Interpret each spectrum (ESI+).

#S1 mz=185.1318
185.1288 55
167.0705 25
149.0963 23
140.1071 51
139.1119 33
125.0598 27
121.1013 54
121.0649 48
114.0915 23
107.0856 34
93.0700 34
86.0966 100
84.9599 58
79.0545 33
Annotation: Mass differences fit C6H6 to 107.0856. Fragments with one fitting formula: 107.0856 C8H11+, 93.0700 C7H9+, 79.0545 C6H7+. Retention 1.8 min.

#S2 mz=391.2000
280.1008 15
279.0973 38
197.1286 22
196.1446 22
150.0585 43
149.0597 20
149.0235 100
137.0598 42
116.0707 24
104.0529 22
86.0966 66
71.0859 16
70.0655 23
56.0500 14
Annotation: Fragments with one fitting formula: 116.0707 C5H10NO2+, 86.0966 C5H12N+, 71.0859 C5H11+, 70.0655 C4H8N+, 56.0500 C3H6N+. Often a marker: 86.0966 (leucine or isoleucine immonium), 70.0655 (proline immonium); isomers are possible. Formula candidates: C16H31N4O5S+ 0.24. Retention 1.8 min.

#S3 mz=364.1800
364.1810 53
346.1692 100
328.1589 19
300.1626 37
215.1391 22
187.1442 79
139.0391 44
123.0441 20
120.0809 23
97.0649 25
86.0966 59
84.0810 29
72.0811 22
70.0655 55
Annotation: Mass differences fit H2O to 346.1692, 2 H2O to 328.1589, CH2O2 + H2O to 300.1626. Fragments with one fitting formula: 120.0809 C8H10N+, 86.0966 C5H12N+, 84.0810 C5H10N+, 72.0811 C4H10N+, 70.0655 C4H8N+. Often a marker: 120.0809 (phenylalanine immonium), 86.0966 (leucine or isoleucine immonium), 84.0810 (lysine or pipecolate immonium); isomers are possible. Retention 1.8 min.

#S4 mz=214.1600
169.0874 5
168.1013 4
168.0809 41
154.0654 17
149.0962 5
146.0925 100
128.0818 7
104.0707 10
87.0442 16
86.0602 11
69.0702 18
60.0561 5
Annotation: Fragments with one fitting formula: 69.0702 C5H9+. Retention 1.8 min.

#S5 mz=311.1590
311.1592 100 C15H23N2O5+ (precursor)
293.1501 6 C15H21N2O4+ (H2O lost)
222.1129 4 C12H16NO3+ (C3H7NO2 lost)
211.1078 14 C10H15N2O3+
211.0538 9
193.0977 9 C10H13N2O2+
114.0663 14
107.0494 4 C7H7O+
101.0598 9 C5H9O2+
86.0966 4 C5H12N+
84.0809 6 C5H10N+
72.0811 5 C4H10N+
70.0655 5 C4H8N+
55.0548 7 C4H7+
Annotation: Ion formula probably C15H23N2O5+. This ion alone may not settle the call. Retention 1.8 min.

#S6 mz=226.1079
226.1070 100 C11H16NO4+ (precursor)
208.1326 11
194.1176 12
180.1013 8 C10H14NO2+ (CH2O2 lost)
167.1068 12 C10H15O2+ (CHNO2 lost)
149.0963 8 C10H13O+ (CH3NO3 lost)
149.0599 22 C9H9O2+ (C2H7NO2 lost)
126.0551 17 C6H8NO2+
119.0855 7 C9H11+
112.0393 24 C5H6NO2+
107.0492 36 C7H7O+
101.0598 10 C5H9O2+
84.0809 8 C5H10N+
55.0548 7 C4H7+
Annotation: Ion formula probably C11H16NO4+. Retention 1.8 min.

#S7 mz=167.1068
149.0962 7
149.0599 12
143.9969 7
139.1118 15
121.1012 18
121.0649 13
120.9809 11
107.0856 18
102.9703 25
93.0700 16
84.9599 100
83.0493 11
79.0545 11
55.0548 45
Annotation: Likely formula C10H14O2 ([M+H]+, ion C10H15O2+). Some main peaks are unassigned, so the spectrum may be mixed. Retention 1.9 min.

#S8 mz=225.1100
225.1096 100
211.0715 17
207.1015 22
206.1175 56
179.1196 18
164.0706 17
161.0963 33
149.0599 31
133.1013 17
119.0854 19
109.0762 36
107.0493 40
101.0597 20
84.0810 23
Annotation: Fragments with one fitting formula: 119.0854 C9H11+, 109.0762 C6H9N2+, 84.0810 C5H10N+. Often a marker: 84.0810 (lysine or pipecolate immonium); isomers are possible. Retention 1.9 min.

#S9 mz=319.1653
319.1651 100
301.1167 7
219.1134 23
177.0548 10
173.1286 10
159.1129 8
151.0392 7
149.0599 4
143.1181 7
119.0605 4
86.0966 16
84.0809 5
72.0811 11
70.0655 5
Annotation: Formula candidates: C17H23N2O4+ 0.72. The first would be C17H22N2O4 as [M+H]+. Assuming C17H23N2O4+: fragment formulas: 219.1134 C12H15N2O2+, 177.0548 C10H9O3+, 173.1286 C8H17N2O2+, 159.1129 C7H15N2O2+, 151.0392 C8H7O3+, 149.0599 C9H9O2+, 143.1181 C7H15N2O+, 119.0605 C7H7N2+, 86.0966 C5H12N+, 84.0809 C5H10N+, 72.0811 C4H10N+, 70.0655 C4H8N+. Retention 1.9 min.

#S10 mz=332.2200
233.1494 9 C10H21N2O4+ (C5H9NO lost)
219.1341 29 C9H19N2O4+
215.1394 31 C10H19N2O3+
201.1234 31 C9H17N2O3+
187.1442 35 C9H19N2O2+
173.1286 27 C8H17N2O2+
142.1227 17 C8H16NO+
128.1070 9 C7H14NO+
118.0863 7 C5H12NO2+
86.0966 100 C5H12N+
84.0810 9 C5H10N+
74.0603 25 C3H8NO+
72.0811 33 C4H10N+
70.0655 9 C4H8N+
Annotation: Tentatively Ile-Thr-Val, CCC(C)C(N)C(=O)NC(C(=O)NC(C(=O)O)C(C)C)C(C)O or a related isomer (C15H29N3O5, [M+H]+). Class: Polypeptides. Retention 1.9 min.
Candidates for C15H29N3O5 [M+H]+, with the chance of each: Ile-Thr-Val, CCC(C)C(N)C(=O)NC(C(=O)NC(C(=O)O)C(C)C)C(C)O, p=0.41; Leu-Thr-Val, CC(C)CC(N)C(=O)NC(C(=O)NC(C(=O)O)C(C)C)C(C)O, p=0.07; not listed, p=0.52

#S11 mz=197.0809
197.0809 12 C10H13O4+ (precursor)
179.0704 36 C10H11O3+ (H2O lost)
151.0748 5 C9H11O2+ (CH2O2 lost)
151.0391 100 C8H7O3+ (C2H6O lost)
125.0598 30 C7H9O2+ (C3H4O2 lost)
73.0287 29 C3H5O2+
Annotation: [M+H]+ of C10H12O4; best candidate, uncertain: beta-Hydroxypropiovanillone, COc1cc(C(=O)CCO)ccc1O. Class: Organooxygen compounds. Retention 1.9 min.
Candidates for C10H12O4 [M+H]+, with the chance of each: beta-Hydroxypropiovanillone, COc1cc(C(=O)CCO)ccc1O, p=0.57; 3-hydroxy-1-(3-hydroxy-4-methoxyphenyl)propan-1-one, COc1ccc(C(=O)CCO)cc1O, p=0.03; not listed, p=0.40

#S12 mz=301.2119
301.2118 100 C15H29N2O4+ (precursor)
259.1077 20
217.0976 9
203.1393 74 C9H19N2O3+ (C6H10O lost)
185.1286 58 C9H17N2O2+
157.1338 24 C8H17N2O+
143.1180 13 C7H15N2O+
140.1070 58 C8H14NO+
139.1231 11 C8H15N2+
130.0864 81 C6H12NO2+
86.0966 32 C5H12N+
84.0810 67 C5H10N+
72.0811 16 C4H10N+
71.0859 14 C5H11+
Annotation: Likely formula C15H28N2O4 ([M+H]+, ion C15H29N2O4+). Class: Carboxylic acids and derivatives. Retention 1.9 min.
Candidates for C15H28N2O4 [M+H]+, with the chance of each: CCCCCC(=O)NC(CCCCNC(=O)CC)C(=O)O (in silico), p=0.09; CCCCCC(=O)NCCCCC(NC(=O)CC)C(=O)O (in silico), p=0.03; not listed, p=0.88

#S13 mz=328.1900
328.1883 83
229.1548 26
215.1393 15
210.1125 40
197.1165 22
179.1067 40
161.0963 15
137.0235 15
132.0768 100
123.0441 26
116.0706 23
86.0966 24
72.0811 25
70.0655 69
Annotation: Fragments with one fitting formula: 116.0706 C5H10NO2+, 86.0966 C5H12N+, 72.0811 C4H10N+, 70.0655 C4H8N+. Often a marker: 86.0966 (leucine or isoleucine immonium), 70.0655 (proline immonium); isomers are possible. Retention 1.9 min.

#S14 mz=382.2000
223.1079 8 C11H15N2O3+
201.1234 19 C9H17N2O3+
182.0813 13 C9H12NO3+
173.1286 100 C8H17N2O2+
165.0548 8 C9H9O3+
137.0599 4 C8H9O2+
136.0758 15 C8H10NO+
110.0714 8 C5H8N3+
87.0554 10 C3H7N2O+
86.0966 32 C5H12N+
84.0809 8 C5H10N+
72.0811 4 C4H10N+
70.0655 5 C4H8N+
60.0448 5 C2H6NO+
Annotation: Likely formula C18H27N3O6 ([M+H]+, ion C18H28N3O6+). Class: Polypeptides. Retention 1.9 min.
Candidates for C18H27N3O6 [M+H]+, with the chance of each: Ser-Leu-Tyr, CC(C)CC(NC(=O)C(N)CO)C(=O)NC(Cc1ccc(O)cc1)C(=O)O, p=0.30; Ser-Ile-Tyr, CCC(C)C(NC(=O)C(N)CO)C(=O)NC(Cc1ccc(O)cc1)C(=O)O, p=0.12; not listed, p=0.58

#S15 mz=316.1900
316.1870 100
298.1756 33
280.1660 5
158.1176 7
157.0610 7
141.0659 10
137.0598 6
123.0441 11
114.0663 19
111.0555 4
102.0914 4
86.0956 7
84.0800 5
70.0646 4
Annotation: Fragments with one fitting formula: 111.0555 C5H7N2O+, 86.0956 C5H12N+, 84.0800 C5H10N+, 70.0646 C4H8N+. Often a marker: 86.0956 (leucine or isoleucine immonium), 84.0800 (lysine or pipecolate immonium); isomers are possible. Retention 1.9 min.

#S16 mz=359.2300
243.1341 12 C11H19N2O4+
242.1500 10 C11H20N3O3+
229.1181 8 C10H17N2O4+
228.1345 24 C10H18N3O3+
211.1078 10 C10H15N2O3+
189.1234 8 C8H17N2O3+
171.1129 9 C8H15N2O2+
143.1181 24 C7H15N2O+
117.1023 18 C5H13N2O+
116.0707 8 C5H10NO2+
86.0966 47 C5H12N+
84.0810 7 C5H10N+
72.0811 100 C4H10N+
70.0655 10 C4H8N+
Annotation: Tentatively Leu-Gln-Val, CC(C)CC(N)C(=O)NC(CCC(N)=O)C(=O)NC(C(=O)O)C(C)C or a related isomer (C16H30N4O5, [M+H]+). Retention 1.9 min.
Candidates for C16H30N4O5 [M+H]+, with the chance of each: Leu-Gln-Val, CC(C)CC(N)C(=O)NC(CCC(N)=O)C(=O)NC(C(=O)O)C(C)C, p=0.07; Val-Gln-Ile, CCC(C)C(NC(=O)C(CCC(N)=O)NC(=O)C(N)C(C)C)C(=O)O, p=0.05; Val-Gln-Leu, CC(C)CC(NC(=O)C(CCC(N)=O)NC(=O)C(N)C(C)C)C(=O)O, p=0.04; not listed, p=0.84

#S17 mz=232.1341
232.1333 100 C14H18NO2+ (precursor)
217.1100 6 C13H15NO2+•
214.0864 5
188.0705 6 C11H10NO2+ (C3H8 lost)
186.1489 10
177.0911 4 C11H13O2+ (C3H5N lost)
168.1383 10
168.0809 4 C12H10N+ (C2H8O2 lost)
159.1001 6
158.0966 22 C11H12N+ (C3H6O2 lost)
145.0649 5 C10H9O+ (C4H9NO lost)
137.0598 6 C8H9O2+ (C6H9N lost)
117.0699 9 C9H9+
86.0965 12 C5H12N+
Annotation: Ion formula probably C14H18NO2+. Retention 1.9 min.

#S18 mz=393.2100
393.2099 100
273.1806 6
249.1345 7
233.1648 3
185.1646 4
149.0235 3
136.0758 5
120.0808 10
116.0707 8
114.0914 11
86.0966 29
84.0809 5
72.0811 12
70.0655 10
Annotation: Fragments with one fitting formula: 120.0808 C8H10N+, 116.0707 C5H10NO2+, 86.0966 C5H12N+, 84.0809 C5H10N+, 72.0811 C4H10N+, 70.0655 C4H8N+. Often a marker: 120.0808 (phenylalanine immonium), 86.0966 (leucine or isoleucine immonium), 84.0809 (lysine or pipecolate immonium); isomers are possible. Retention 1.9 min.

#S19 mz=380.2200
380.2192 9 C19H30N3O5+ (precursor)
261.1594 15 C15H21N2O2+
235.1445 34 C13H19N2O2+
233.1653 61 C14H21N2O+
183.0655 18 C9H11O4+
165.0547 15 C9H9O3+
140.0164 15
137.0234 16 C7H5O3+
136.0758 55 C8H10NO+
120.0809 92 C8H10N+
86.0966 100 C5H12N+
84.0810 15 C5H10N+
72.0812 33 C4H10N+
70.0655 16 C4H8N+
Annotation: Tentatively Leu-Phe-Thr, CC(C)CC(N)C(=O)NC(Cc1ccccc1)C(=O)NC(C(=O)O)C(C)O or a related isomer (C19H29N3O5, [M+H]+). Class: Polypeptides. Retention 1.9 min.
Candidates for C19H29N3O5 [M+H]+, with the chance of each: Ile-Phe-Thr, CCC(C)C(N)C(=O)NC(Cc1ccccc1)C(=O)NC(C(=O)O)C(C)O, p=0.22; Leu-Phe-Thr, CC(C)CC(N)C(=O)NC(Cc1ccccc1)C(=O)NC(C(=O)O)C(C)O, p=0.19; not listed, p=0.59

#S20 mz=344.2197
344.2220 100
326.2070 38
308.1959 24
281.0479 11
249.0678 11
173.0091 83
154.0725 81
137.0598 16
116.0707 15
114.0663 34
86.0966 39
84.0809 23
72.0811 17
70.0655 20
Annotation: Fragments with one fitting formula: 116.0707 C5H10NO2+, 86.0966 C5H12N+, 84.0809 C5H10N+, 72.0811 C4H10N+, 70.0655 C4H8N+. Often a marker: 86.0966 (leucine or isoleucine immonium), 84.0809 (lysine or pipecolate immonium), 70.0655 (proline immonium); isomers are possible. Retention 2.0 min.

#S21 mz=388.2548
371.2279 17 C16H35O9+ (NH3 lost)
177.1123 17 C8H17O4+ (*CCOCCOCCOCCO)
157.0610 10
133.0860 66 C6H13O3+ (*CCOCCOCCO)
111.0554 7
89.0598 100 C4H9O2+ (*CCOCCO)
86.0966 14
84.0810 5
72.0811 5
70.0655 5
Annotation: [M+NH4]+ of C16H34O9, probably Octaethylene glycol, OCCOCCOCCOCCOCCOCCOCCOCCO. Class: Organooxygen compounds. Retention 2.0 min.
Candidates for C16H34O9 [M+NH4]+, with the chance of each: Octaethylene glycol, OCCOCCOCCOCCOCCOCCOCCOCCO, p=0.88; not listed, p=0.12

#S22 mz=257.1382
183.1017 6 C10H15O3+ (C3H6O2 lost)
175.0755 4 C11H11O2+ (C2H10O3 lost)
165.0912 35 C10H13O2+ (C3H8O3 lost)
163.0754 7 C10H11O2+ (C3H10O3 lost)
137.0598 100 C8H9O2+
133.0648 67 C9H9O+
105.0699 17 C8H9+
57.0340 7 C3H5O+
Annotation: [M+H]+ of C13H20O5; best candidate, uncertain: 2-[4-(3-Hydroxypropyl)-2-methoxyphenoxy]-1,3-propanediol, COc1cc(CCCO)ccc1OC(CO)CO. Class: Phenol ethers. Retention 2.0 min.
Candidates for C13H20O5 [M+H]+, with the chance of each: 2-[4-(3-Hydroxypropyl)-2-methoxyphenoxy]-1,3-propanediol, COc1cc(CCCO)ccc1OC(CO)CO, p=0.65; not listed, p=0.35

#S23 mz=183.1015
165.0912 10 C10H13O2+ (H2O lost)
137.0598 100 C8H9O2+ (C2H6O lost)
133.0649 35 C9H9O+ (CH6O2 lost)
133.0285 6
119.0856 4 C9H11+ (CH2O2 + H2O lost)
113.9638 10
105.0700 22 C8H9+ (C2H6O3 lost)
Annotation: Likely formula C10H14O3 ([M+H]+, ion C10H15O3+). Retention 2.0 min.

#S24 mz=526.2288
318.1418 4
317.1383 100 C18H21O5+
299.1273 35 C18H19O4+
273.1118 15 C16H17O4+
271.0963 20 C16H15O4+
175.0755 28 C11H11O2+
151.0755 50 C9H11O2+
149.0598 12 C9H9O2+
137.0598 44 C8H9O2+
85.0286 5 C4H5O2+
Annotation: Tentatively 4,7'-Epoxy-3'-methoxy-4',5,9,9'-lignanetetrol 9'-glucoside, COc1cc(C2Oc3c(O)cc(CCCO)cc3C2COC2OC(CO)C(O)C(O)C2O)ccc1O or a related isomer (C25H32O11, [M+NH4]+). Class: 2-arylbenzofuran flavonoids. Retention 2.0 min.
Candidates for C25H32O11 [M+NH4]+, with the chance of each: 4,7'-Epoxy-3'-methoxy-4',5,9,9'-lignanetetrol 9'-glucoside, COc1cc(C2Oc3c(O)cc(CCCO)cc3C2COC2OC(CO)C(O)C(O)C2O)ccc1O, p=0.28; Massonianoside D, COc1cc(C2Oc3c(O)cc(CCCO)cc3C2CO)ccc1OC1OC(CO)C(O)C(O)C1O, p=0.04; not listed, p=0.68

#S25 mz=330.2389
231.1705 7 C11H23N2O3+ (C5H9NO lost)
217.1549 6 C10H21N2O3+
213.1599 33 C11H21N2O2+
185.1650 80 C10H21N2O+
136.0758 24 C8H10NO+
86.0966 100 C5H12N+
72.0811 59 C4H10N+
70.0655 6 C4H8N+
Annotation: Likely formula C16H31N3O4 ([M+H]+, ion C16H32N3O4+). Class: Polypeptides. Retention 2.0 min.
Candidates for C16H31N3O4 [M+H]+, with the chance of each: Leu-Val-Val, CC(C)CC(N)C(=O)NC(C(=O)NC(C(=O)O)C(C)C)C(C)C, p=0.11; Ile-Val-Val, CCC(C)C(N)C(=O)NC(C(=O)NC(C(=O)O)C(C)C)C(C)C, p=0.05; Val-Ile-Val, CCC(C)C(NC(=O)C(N)C(C)C)C(=O)NC(C(=O)O)C(C)C, p=0.05; Val-Leu-Val, CC(C)CC(NC(=O)C(N)C(C)C)C(=O)NC(C(=O)O)C(C)C, p=0.03; not listed, p=0.76

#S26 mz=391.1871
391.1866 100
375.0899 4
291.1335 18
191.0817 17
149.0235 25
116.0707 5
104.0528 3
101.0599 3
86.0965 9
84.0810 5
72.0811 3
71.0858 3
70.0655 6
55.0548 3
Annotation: Fragments with one fitting formula: 116.0707 C5H10NO2+, 86.0965 C5H12N+, 84.0810 C5H10N+, 72.0811 C4H10N+, 71.0858 C5H11+, 70.0655 C4H8N+, 55.0548 C4H7+. Often a marker: 86.0965 (leucine or isoleucine immonium), 84.0810 (lysine or pipecolate immonium), 70.0655 (proline immonium); isomers are possible. Formula candidates: C20H27N2O6+ 0.14. Retention 2.0 min.

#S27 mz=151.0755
151.0755 100 C9H11O2+ (precursor)
136.0520 3 C8H8O2+•
133.1012 2
123.0805 11 C8H11O+ (CO lost)
110.0601 12
108.0572 4 C7H8O+•
107.0855 3 C8H11+ (CO2 lost)
107.0492 8 C7H7O+ (C2H4O lost)
105.0700 5 C8H9+ (CH2O2 lost)
95.0856 4 C7H11+ (C2O2 lost)
93.0700 3 C7H9+ (C2H2O2 lost)
91.0543 8 C7H7+ (C2H4O2 lost)
81.0701 5 C6H9+ (C3H2O2 lost)
67.0546 3 C5H7+ (C4H4O2 lost)
Annotation: The ion is C9H11O2+. Retention 2.0 min.

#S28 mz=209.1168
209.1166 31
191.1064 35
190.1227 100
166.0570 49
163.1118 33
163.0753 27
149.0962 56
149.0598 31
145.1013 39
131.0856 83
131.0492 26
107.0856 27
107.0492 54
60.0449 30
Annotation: Mass differences fit H2O to 191.1064, CH2O2 to 163.1118, C2H4O2 to 149.0962, CH2O2 + H2O to 145.1013. Fragments with one fitting formula: 145.1013 C11H13+, 131.0856 C10H11+, 107.0856 C8H11+, 60.0449 C2H6NO+. Retention 2.0 min.

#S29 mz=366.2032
366.2048 10 C18H28N3O5+ (precursor)
235.1081 14 C12H15N2O3+
221.1292 6 C12H17N2O2+
207.1131 63 C11H15N2O2+
201.1229 6 C9H17N2O3+
173.1287 29 C8H17N2O2+
149.0602 6 C9H9O2+
136.0758 100 C8H10NO+
132.1020 6 C6H14NO2+
120.0810 8 C8H10N+
86.0966 21 C5H12N+
84.0809 11 C5H10N+
72.0811 10 C4H10N+
70.0655 9 C4H8N+
Annotation: Likely formula C18H27N3O5 ([M+H]+, ion C18H28N3O5+). This scan alone may not settle the call. Retention 2.0 min.
Candidates for C18H27N3O5 [M+H]+, with the chance of each: Val-Thr-Phe, CC(C)C(N)C(=O)NC(C(=O)NC(Cc1ccccc1)C(=O)O)C(C)O, p=0.19; Thr-Val-Phe, CC(C)C(NC(=O)C(N)C(C)O)C(=O)NC(Cc1ccccc1)C(=O)O, p=0.06; not listed, p=0.75

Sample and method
Species: Homo sapiens
Acquired on: Q Exactive
Material: feces
Extract: ethanol-water (9:1)
Method: C18 positive ESI, Q Exactive
Clinical group: healthy
Title: Amerindians UrbanizationGradient
Tags: feces, urine, skin, urban
